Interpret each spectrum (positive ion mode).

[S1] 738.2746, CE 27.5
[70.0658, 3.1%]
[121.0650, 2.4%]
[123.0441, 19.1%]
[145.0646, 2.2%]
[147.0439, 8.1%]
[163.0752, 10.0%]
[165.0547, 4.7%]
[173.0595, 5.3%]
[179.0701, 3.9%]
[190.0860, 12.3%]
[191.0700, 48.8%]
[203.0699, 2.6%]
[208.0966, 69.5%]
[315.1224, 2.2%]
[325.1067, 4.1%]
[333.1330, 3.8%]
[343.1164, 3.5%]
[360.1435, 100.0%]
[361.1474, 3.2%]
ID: Formula candidates: C38H44NO14+ (97% of fragment height). Fragments with one fitting formula: 123.0441 C7H7O2+.

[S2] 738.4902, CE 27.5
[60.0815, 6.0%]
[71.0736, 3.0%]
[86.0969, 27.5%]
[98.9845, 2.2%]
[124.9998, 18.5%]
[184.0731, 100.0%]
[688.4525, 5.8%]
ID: Formula candidates: C37H73NO11P+ (86% of fragment height). Fragments with one fitting formula: 86.0969 C5H12N+.

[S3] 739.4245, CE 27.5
[67.0549, 93.5%] = C5H7+
[79.0548, 86.3%] = C6H7+
[81.0340, 71.1%] = C5H5O+
[81.0705, 77.9%] = C6H9+
[85.0289, 40.5%] = C4H5O2+
[91.0546, 100.0%] = C7H7+
[93.0703, 79.3%] = C7H9+
[95.0495, 40.4%] = C6H7O+
[95.0859, 41.9%] = C7H11+
[97.0652, 49.7%] = C6H9O+
[105.0701, 77.5%] = C8H9+
[107.0857, 57.8%] = C8H11+
[119.0856, 59.6%] = C9H11+
[133.1011, 43.5%] = C10H13+
[149.0961, 41.9%] = C10H13O+
[193.1222, 53.0%] = C12H17O2+
[211.1324, 68.4%] = C12H19O3+
[227.1272, 42.8%] = C12H19O4+
[275.2003, 89.3%] = C18H27O2+
[285.1690, 56.2%] = C15H25O5+
[349.2366, 55.7%] = C21H33O4+
[559.3624, 51.9%] = C33H51O7+
ID: Best ion formula, uncertain: C39H63O13+.

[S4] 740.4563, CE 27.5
[55.0550, 14.3%] = C4H7+
[67.0549, 42.8%] = C5H7+
[69.0705, 13.1%] = C5H9+
[79.0548, 41.9%] = C6H7+
[81.0704, 43.1%] = C6H9+
[91.0546, 15.9%] = C7H7+
[93.0702, 50.1%] = C7H9+
[95.0858, 58.5%] = C7H11+
[105.0701, 11.0%] = C8H9+
[107.0857, 35.2%] = C8H11+
[109.1012, 11.3%] = C8H13+
[117.0700, 11.0%] = C9H9+
[119.0855, 16.1%] = C9H11+
[121.1011, 22.6%] = C9H13+
[135.1167, 53.8%] = C10H15+
[145.1010, 30.5%] = C11H13+
[163.1115, 60.6%] = C11H15O+
[181.1219, 11.0%] = C11H17O2+
[227.1273, 87.3%] = C12H19O4+
[283.1534, 100.0%] = C15H23O5+
[335.2572, 99.3%] = C21H35O3+
[543.3671, 85.7%] = C33H51O6+
ID: Best ion formula, uncertain: C39H66NO12+.

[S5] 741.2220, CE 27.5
[57.0343, 2.4%]
[71.0498, 13.0%] = C4H7O+
[83.0496, 3.7%]
[85.0289, 19.9%] = C4H5O2+
[111.0443, 2.5%]
[129.0546, 5.0%] = C6H9O3+
[153.0183, 2.6%]
[287.0546, 100.0%] = C15H11O6+
[288.0579, 4.0%]
ID: Tentatively CC1OC(Oc2c(-c3ccc(O)cc3)oc3cc(OC4OC(CO)C(O)C(O)C4OC4OC(C)C(O)C(O)C4O)cc(O)c3c2=O)C(O)C(O)C1O or a related isomer (C33H40O19, [M+H]+). Class: Flavonoids.
Possible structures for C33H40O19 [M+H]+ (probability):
- Kaempferol-3-Glucoside-2''-Rhamnoside-7-Rhamnoside, CC1OC(Oc2cc(O)c3c(=O)c(OC4OC(CO)C(O)C(O)C4OC4OC(C)C(O)C(O)C4O)c(-c4ccc(O)cc4)oc3c2)C(O)C(O)C1O: 0.16
- CC1OC(Oc2cc(O)c3c(=O)c(OC4OC(C)C(O)C(O)C4OC4OC(CO)C(O)C(O)C4O)c(-c4ccc(O)cc4)oc3c2)C(O)C(O)C1O: 0.10
- CC1OC(Oc2c(-c3ccc(O)cc3)oc3cc(OC4OC(CO)C(O)C(O)C4OC4OC(C)C(O)C(O)C4O)cc(O)c3c2=O)C(O)C(O)C1O: 0.09
- CC1OC(Oc2cc(O)c3c(=O)c(OC4OC(C)C(OC5OC(CO)C(O)C(O)C5O)C(O)C4O)c(-c4ccc(O)cc4)oc3c2)C(O)C(O)C1O: 0.08
- none of these: 0.57

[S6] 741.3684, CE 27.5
[55.0550, 7.4%] = C4H7+
[67.0550, 6.9%] = C5H7+
[69.0342, 8.7%] = C4H5O+
[69.0706, 9.2%] = C5H9+
[81.0340, 11.3%] = C5H5O+
[81.0704, 17.5%] = C6H9+
[85.0290, 8.9%] = C4H5O2+
[93.0703, 7.1%] = C7H9+
[95.0859, 15.2%] = C7H11+
[109.0284, 7.1%] = C6H5O2+
[109.1014, 11.8%] = C8H13+
[127.0390, 7.5%] = C6H7O3+
[181.0493, 10.2%] = C9H9O4+
[189.0908, 14.9%] = C12H13O2+
[195.0649, 23.9%] = C10H11O4+
[209.0806, 10.4%] = C11H13O4+
[223.0962, 18.9%] = C12H15O4+
[237.1119, 18.1%] = C13H17O4+
[249.1117, 13.7%] = C14H17O4+
[457.2945, 17.1%] = C28H41O5+
[475.3050, 100.0%] = C28H43O6+
[493.3155, 74.5%] = C28H45O7+
ID: Best ion formula, uncertain: C37H57O15+.

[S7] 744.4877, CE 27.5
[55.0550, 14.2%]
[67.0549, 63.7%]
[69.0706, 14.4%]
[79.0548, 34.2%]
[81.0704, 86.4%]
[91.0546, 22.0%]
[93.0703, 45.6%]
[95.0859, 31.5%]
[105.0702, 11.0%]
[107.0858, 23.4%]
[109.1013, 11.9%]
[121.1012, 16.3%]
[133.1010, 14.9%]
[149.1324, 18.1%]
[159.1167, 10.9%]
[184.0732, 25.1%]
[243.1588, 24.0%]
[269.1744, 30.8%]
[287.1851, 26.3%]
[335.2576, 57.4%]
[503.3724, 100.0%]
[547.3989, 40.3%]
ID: Fragments with one fitting formula: 159.1167 C12H15+, 149.1324 C11H17+, 133.1010 C10H13+, 121.1012 C9H13+, 109.1013 C8H13+, 107.0858 C8H11+, 105.0702 C8H9+, 95.0859 C7H11+, 93.0703 C7H9+, 91.0546 C7H7+, 81.0704 C6H9+, 79.0548 C6H7+. Commonly read as 91.0546 (benzyl or tropylium), though other structures fit.

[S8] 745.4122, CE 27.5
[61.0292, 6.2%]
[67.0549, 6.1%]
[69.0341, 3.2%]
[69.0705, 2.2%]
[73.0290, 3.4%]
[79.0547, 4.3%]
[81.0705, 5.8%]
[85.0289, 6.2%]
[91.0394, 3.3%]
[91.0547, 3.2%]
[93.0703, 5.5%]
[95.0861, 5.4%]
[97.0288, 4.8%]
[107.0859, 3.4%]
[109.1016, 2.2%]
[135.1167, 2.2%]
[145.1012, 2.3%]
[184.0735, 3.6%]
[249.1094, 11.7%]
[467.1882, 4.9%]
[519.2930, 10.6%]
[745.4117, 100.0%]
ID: Fragments with one fitting formula: 145.1012 C11H13+, 135.1167 C10H15+, 109.1016 C8H13+, 107.0859 C8H11+, 97.0288 C5H5O2+, 95.0861 C7H11+, 93.0703 C7H9+, 91.0547 C7H7+, 91.0394 C3H7O3+, 85.0289 C4H5O2+, 81.0705 C6H9+, 79.0547 C6H7+, 73.0290 C3H5O2+, 69.0705 C5H9+, 69.0341 C4H5O+. Commonly read as 91.0547 (benzyl or tropylium), though other structures fit.

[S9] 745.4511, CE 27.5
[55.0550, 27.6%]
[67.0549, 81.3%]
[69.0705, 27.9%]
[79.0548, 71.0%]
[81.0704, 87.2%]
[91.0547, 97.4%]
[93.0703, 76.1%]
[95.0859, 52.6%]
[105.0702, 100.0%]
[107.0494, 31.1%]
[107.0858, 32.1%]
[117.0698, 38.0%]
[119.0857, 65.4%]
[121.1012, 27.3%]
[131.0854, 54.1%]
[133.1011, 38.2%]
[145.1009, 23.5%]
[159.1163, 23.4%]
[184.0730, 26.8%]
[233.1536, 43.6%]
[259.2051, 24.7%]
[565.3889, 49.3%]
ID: Precursor loses C6H12O6 to 565.3889. Fragments with one fitting formula: 159.1163 C12H15+, 145.1009 C11H13+, 133.1011 C10H13+, 131.0854 C10H11+, 121.1012 C9H13+, 119.0857 C9H11+, 117.0698 C9H9+, 107.0858 C8H11+, 107.0494 C7H7O+, 105.0702 C8H9+, 95.0859 C7H11+, 93.0703 C7H9+, 91.0547 C7H7+, 81.0704 C6H9+, 79.0548 C6H7+, 69.0705 C5H9+. Commonly read as 91.0547 (benzyl or tropylium), though other structures fit.

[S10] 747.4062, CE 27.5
[57.8914, 1.4%]
[67.0551, 1.9%] = C5H7+
[137.9283, 1.2%]
[342.3590, 1.2%]
[441.3721, 1.5%] = C30H49O2+
[540.3030, 1.5%] = C30H45NaO7+•
[747.4066, 100.0%] = C42H60NaO10+ precursor
ID: Best ion formula, uncertain: C42H60NaO10+.
Possible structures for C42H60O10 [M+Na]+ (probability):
- C=C(C(=O)C(OC(C)=O)C(C)C1C(OC(C)=O)CC2(C)C3CCC4C(C)C(=O)C=CC45CC35CCC12C)C(C)COC(=O)CCC(=O)OC(C)(C)C: 0.20
- none of these: 0.80

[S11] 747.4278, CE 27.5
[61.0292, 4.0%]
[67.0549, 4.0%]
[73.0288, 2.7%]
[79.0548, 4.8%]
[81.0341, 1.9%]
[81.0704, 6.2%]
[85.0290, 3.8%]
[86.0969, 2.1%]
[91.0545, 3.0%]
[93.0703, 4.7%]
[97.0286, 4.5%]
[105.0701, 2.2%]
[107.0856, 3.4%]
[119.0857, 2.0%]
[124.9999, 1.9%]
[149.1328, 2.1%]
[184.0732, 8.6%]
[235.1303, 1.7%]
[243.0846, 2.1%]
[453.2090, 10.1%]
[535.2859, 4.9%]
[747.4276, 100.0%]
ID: Fragments with one fitting formula: 149.1328 C11H17+, 119.0857 C9H11+, 107.0856 C8H11+, 105.0701 C8H9+, 97.0286 C5H5O2+, 93.0703 C7H9+, 91.0545 C7H7+, 86.0969 C5H12N+, 85.0290 C4H5O2+, 81.0704 C6H9+, 81.0341 C5H5O+, 79.0548 C6H7+, 73.0288 C3H5O2+. Commonly read as 91.0545 (benzyl or tropylium), though other structures fit.

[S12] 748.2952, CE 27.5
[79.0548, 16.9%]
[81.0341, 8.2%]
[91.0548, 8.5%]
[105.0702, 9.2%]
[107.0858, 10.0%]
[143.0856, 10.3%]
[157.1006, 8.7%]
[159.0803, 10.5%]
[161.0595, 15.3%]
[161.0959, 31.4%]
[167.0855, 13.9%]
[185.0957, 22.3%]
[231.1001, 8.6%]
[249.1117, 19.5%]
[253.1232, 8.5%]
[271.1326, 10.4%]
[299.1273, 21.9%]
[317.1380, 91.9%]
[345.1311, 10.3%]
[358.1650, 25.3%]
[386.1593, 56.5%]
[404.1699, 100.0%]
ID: Formula candidates: C40H46NO13+ (93% of fragment height). Fragments with one fitting formula: 157.1006 C12H13+, 143.0856 C11H11+, 107.0858 C8H11+, 105.0702 C8H9+, 91.0548 C7H7+, 79.0548 C6H7+.

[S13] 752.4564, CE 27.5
[55.0186, 11.0%] = C3H3O+
[55.0550, 11.5%] = C4H7+
[67.0549, 28.3%] = C5H7+
[69.0706, 18.5%] = C5H9+
[79.0548, 34.3%] = C6H7+
[81.0704, 34.5%] = C6H9+
[91.0546, 33.8%] = C7H7+
[93.0703, 35.4%] = C7H9+
[95.0495, 11.9%] = C6H7O+
[95.0859, 20.3%] = C7H11+
[97.0650, 24.7%] = C6H9O+
[105.0701, 48.7%] = C8H9+
[107.0856, 11.6%] = C8H11+
[119.0856, 20.4%] = C9H11+
[131.0855, 10.6%] = C10H11+
[133.1011, 23.7%] = C10H13+
[145.1011, 10.3%] = C11H13+
[147.1166, 17.8%] = C11H15+
[275.2001, 45.8%] = C18H27O2+
[281.1743, 30.0%] = C16H25O4+
[349.2362, 16.6%] = C21H33O4+
[555.3671, 100.0%] = C34H51O6+
ID: Best ion formula, uncertain: C40H66NO12+.

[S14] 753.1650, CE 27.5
[85.0290, 6.1%] = C4H5O2+
[123.0441, 45.2%] = C7H7O2+
[137.0233, 14.5%] = C7H5O3+
[139.0390, 5.1%] = C7H7O3+
[153.0181, 35.0%] = C7H5O4+
[257.0441, 7.1%] = C14H9O5+
[269.0441, 6.0%] = C15H9O5+
[285.0388, 6.3%] = C15H9O6+
[287.0539, 5.1%] = C15H11O6+
[297.0393, 7.3%] = C16H9O6+
[313.0331, 5.6%] = C16H9O7+
[323.0548, 8.7%] = C18H11O6+
[351.0495, 14.1%] = C19H11O7+
[379.0442, 9.6%] = C20H11O8+
[393.0593, 4.8%] = C21H13O8+
[421.0545, 18.5%] = C22H13O9+
[439.0654, 100.0%] = C22H15O10+
[451.0656, 35.8%] = C23H15O10+
[453.0810, 4.8%] = C23H17O10+
[463.0657, 6.0%] = C24H15O10+
[573.1024, 31.9%] = C30H21O12+
[591.1122, 7.1%] = C30H23O13+
ID: C36H33O18+; most likely C36H32O18 as [M+H]+. No structure assigned.

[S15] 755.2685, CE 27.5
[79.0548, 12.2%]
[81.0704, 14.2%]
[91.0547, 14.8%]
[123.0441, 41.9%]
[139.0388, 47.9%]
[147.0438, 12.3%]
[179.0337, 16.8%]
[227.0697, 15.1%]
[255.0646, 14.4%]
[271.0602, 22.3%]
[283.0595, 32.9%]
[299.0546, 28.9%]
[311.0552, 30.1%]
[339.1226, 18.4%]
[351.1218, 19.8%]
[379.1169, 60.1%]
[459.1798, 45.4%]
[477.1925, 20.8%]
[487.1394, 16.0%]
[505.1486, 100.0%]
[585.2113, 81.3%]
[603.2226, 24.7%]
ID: Formula candidates: C42H43O13+ (100% of fragment height); C28H48N2NaO20+ (100% of fragment height). Top candidate: [M+H]+ of C42H42O13. If C42H43O13+: fragment formulas: 603.2226 C34H35O10+, 585.2113 C34H33O9+, 505.1486 C28H25O9+, 487.1394 C28H23O8+, 477.1925 C28H29O7+, 459.1798 C28H27O6+, 379.1169 C22H19O6+, 351.1218 C21H19O5+, 339.1226 C20H19O5+, 311.0552 C17H11O6+, 299.0546 C16H11O6+, 283.0595 C16H11O5+, 271.0602 C15H11O5+, 255.0646 C15H11O4+, 227.0697 C14H11O3+, 179.0337 C9H7O4+, 147.0438 C9H7O2+, 139.0388 C7H7O3+, 123.0441 C7H7O2+, 91.0547 C7H7+, 81.0704 C6H9+, 79.0548 C6H7+.

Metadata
Study organism: Dioscorea bulbifera
Mass spectrometer: Q Exactive
Dataset: Reference metabolome of Dioscorea bulbifera, several tissues, redundant spectra removed
